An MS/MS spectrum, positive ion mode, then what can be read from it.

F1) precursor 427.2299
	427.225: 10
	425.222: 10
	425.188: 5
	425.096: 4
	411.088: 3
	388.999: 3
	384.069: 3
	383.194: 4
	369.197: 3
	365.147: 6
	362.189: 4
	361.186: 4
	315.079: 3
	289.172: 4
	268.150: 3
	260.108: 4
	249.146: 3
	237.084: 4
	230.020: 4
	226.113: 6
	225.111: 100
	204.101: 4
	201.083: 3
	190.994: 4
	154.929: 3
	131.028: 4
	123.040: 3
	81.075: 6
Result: Ion formula probably C20H36NaO8+. Retention time: 4.9 min.

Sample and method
Species: Mus musculus
MS platform: Bruker impact HD (Q-TOF)
Preparation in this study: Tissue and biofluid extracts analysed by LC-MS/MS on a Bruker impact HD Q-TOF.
Treatment: poly(I:C) (maternal immune stimulation)
Time: embryonic day 17.5
Material: urine
Data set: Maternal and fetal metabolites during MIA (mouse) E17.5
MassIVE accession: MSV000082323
